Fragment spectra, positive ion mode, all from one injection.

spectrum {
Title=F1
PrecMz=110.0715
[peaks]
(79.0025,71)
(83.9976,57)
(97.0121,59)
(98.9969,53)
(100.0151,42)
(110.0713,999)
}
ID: Tentative composition C5H8N3+. tR 596 s.

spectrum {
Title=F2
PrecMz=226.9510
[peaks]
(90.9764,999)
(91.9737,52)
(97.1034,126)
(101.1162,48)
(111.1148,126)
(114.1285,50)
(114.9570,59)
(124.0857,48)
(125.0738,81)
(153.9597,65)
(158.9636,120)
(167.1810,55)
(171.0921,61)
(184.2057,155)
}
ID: Likely salt cluster ion: C3HO4F3Na3+. This scan alone may not settle the call. tR 600 s.

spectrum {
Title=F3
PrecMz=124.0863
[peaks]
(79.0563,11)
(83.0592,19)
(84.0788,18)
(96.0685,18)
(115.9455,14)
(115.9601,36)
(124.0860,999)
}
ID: Tentative composition C6H10N3+. tR 492 s.

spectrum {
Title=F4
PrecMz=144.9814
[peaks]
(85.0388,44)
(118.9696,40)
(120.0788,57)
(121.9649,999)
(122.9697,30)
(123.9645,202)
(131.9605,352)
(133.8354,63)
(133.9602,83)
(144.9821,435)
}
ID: Likely inorganic or metal-containing ion. tR 559 s.

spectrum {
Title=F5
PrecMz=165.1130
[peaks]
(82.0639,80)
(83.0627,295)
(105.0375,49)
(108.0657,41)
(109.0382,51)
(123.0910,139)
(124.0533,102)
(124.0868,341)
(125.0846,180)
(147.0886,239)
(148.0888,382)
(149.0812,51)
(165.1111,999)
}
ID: The ion at 83.0627 would be the monomer if this is a proton-bound dimer. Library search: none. No confident formula. Low-mass fragments fit 123.0910 C7H11N2+, 108.0657 C3H10NO3+. tR 597 s.

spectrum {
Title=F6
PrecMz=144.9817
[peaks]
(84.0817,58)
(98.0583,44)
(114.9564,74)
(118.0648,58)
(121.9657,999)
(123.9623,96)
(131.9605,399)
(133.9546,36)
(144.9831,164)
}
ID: Likely inorganic or metal-containing ion. tR 560 s.

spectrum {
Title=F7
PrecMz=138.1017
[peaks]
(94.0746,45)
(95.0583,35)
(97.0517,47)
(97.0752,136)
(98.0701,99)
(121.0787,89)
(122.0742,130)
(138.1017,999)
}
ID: Tentative composition C7H12N3+. tR 600 s.

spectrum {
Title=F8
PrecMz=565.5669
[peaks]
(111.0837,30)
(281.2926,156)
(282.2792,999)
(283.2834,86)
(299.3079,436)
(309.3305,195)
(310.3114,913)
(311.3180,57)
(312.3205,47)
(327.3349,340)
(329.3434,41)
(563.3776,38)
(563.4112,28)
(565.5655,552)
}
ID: Composition C36H73N2O2+; not identified further. This scan alone may not settle the call. tR 572 s.

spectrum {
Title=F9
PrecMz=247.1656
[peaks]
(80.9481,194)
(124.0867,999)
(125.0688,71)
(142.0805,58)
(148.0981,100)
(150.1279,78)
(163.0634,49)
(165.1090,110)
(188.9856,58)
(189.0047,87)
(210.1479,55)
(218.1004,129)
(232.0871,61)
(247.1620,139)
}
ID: Tentative composition C12H19N6+. This scan alone may not settle the call. tR 588 s.
Fragment ions: 124.0867 C6H10N3+; 148.0981 C9H12N2+•

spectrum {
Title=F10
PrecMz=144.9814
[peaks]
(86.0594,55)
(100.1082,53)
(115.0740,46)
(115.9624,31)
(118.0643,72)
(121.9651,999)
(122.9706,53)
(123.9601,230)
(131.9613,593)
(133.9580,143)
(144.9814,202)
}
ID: Likely inorganic or metal-containing ion. tR 561 s.

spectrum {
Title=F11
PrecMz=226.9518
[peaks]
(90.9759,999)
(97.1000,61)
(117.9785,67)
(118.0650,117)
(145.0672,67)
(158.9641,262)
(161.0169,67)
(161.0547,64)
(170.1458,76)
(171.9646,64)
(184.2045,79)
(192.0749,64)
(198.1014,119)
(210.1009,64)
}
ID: Likely salt cluster ion: C3H3O6Na4+. This scan alone may not settle the call. tR 598 s.

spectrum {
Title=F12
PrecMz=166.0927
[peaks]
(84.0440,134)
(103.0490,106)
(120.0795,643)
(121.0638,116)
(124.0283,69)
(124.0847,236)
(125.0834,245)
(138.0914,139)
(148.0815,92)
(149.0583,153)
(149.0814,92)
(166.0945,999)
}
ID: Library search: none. No confident formula. Neutral losses: H2O to 148.0815. Low-mass fragments fit 84.0440 C4H6NO+. Possible markers: 84.0440 (glutamate or glutamine fragment). tR 491 s.

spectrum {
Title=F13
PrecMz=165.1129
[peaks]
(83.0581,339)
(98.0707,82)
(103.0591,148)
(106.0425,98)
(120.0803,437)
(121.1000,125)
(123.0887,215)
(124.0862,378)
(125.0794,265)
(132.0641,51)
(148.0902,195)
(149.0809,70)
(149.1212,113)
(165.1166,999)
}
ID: The ion at 83.0581 would be the monomer if this is a proton-bound dimer. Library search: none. No confident formula. Low-mass fragments fit 121.1000 C9H13+. tR 596 s.

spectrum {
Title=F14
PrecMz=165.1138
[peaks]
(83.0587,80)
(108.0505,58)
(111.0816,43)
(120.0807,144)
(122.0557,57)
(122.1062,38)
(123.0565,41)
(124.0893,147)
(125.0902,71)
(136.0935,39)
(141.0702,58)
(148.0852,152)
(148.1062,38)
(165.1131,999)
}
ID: Tentative composition C8H13N4+. tR 598 s.

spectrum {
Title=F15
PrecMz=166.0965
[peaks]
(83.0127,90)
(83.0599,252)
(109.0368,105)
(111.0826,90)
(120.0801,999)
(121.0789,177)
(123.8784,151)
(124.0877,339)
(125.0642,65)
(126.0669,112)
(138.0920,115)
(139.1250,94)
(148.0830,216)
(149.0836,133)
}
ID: Tentative composition C8H12N3O+. This scan alone may not settle the call. tR 565 s.

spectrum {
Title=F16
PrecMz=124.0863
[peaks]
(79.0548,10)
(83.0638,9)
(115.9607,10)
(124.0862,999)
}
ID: Tentative composition C6H10N3+. tR 505 s.

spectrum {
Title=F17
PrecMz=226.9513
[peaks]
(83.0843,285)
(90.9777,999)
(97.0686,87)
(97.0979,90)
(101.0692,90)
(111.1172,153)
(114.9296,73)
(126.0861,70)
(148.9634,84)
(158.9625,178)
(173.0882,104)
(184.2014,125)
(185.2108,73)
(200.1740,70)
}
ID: Likely salt cluster ion: C3HO4F3Na3+. This scan alone may not settle the call. tR 598 s.

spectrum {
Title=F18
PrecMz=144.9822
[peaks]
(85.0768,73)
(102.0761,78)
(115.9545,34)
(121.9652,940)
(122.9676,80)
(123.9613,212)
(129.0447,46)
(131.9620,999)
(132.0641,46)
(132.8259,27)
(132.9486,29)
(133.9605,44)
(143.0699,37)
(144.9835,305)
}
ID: Likely inorganic or metal-containing ion. tR 592 s.

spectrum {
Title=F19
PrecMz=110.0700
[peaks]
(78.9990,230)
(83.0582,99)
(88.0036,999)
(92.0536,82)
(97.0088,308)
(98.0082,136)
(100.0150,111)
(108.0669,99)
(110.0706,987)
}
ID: Likely formula C5H7N3 ([M+H]+, ion C5H8N3+). Much of the strong signal is not assigned to this ion. tR 538 s.

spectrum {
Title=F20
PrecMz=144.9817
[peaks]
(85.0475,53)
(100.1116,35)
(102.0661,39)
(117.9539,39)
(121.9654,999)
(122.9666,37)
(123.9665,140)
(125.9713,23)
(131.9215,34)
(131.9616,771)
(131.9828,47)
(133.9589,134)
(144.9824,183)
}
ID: Likely inorganic or metal-containing ion. tR 591 s.

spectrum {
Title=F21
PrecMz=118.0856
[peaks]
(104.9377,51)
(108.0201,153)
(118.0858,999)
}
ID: Tentative composition C5H12NO2+. This scan alone may not settle the call. tR 508 s.

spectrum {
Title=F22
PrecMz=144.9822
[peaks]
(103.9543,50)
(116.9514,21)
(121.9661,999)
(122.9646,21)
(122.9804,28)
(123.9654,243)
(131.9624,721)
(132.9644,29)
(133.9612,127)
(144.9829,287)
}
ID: Likely inorganic or metal-containing ion. tR 594 s.

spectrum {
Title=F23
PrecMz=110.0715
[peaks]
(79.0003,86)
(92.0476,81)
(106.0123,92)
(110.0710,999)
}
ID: Likely formula C5H7N3 ([M+H]+, ion C5H8N3+). tR 594 s.

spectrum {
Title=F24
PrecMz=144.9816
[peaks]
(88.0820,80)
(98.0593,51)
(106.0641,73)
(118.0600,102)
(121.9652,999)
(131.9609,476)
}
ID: Tentative composition C2H7ClO3P+. Much of the strong signal is not assigned to this ion. tR 528 s.

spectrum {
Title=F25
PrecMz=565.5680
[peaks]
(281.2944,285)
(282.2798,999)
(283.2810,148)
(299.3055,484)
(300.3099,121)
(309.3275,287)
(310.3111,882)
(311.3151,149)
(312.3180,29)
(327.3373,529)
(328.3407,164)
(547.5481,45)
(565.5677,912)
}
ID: Composition C36H73N2O2+; not identified further. This scan alone may not settle the call. tR 574 s.
Fragment ions: 281.2944 C18H37N2+; 299.3055 C18H39N2O+; 310.3111 C20H40NO+; 327.3373 C20H43N2O+; 565.5677 C36H73N2O2+ precursor

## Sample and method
Study organism: Homo sapiens
Mass spectrometer: maXis
Preparation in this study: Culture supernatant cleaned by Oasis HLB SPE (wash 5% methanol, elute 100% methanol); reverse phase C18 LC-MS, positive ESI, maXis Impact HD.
This injection: medium: reinforced clostridial medium; extract: SPE, 100% methanol elution; setting: aerobic; material: culture supernatant; strain: Streptococcus parasanguinis F0449; method: C18 reverse phase, positive ESI, maXis Impact HD
Project: HMP cultures full set
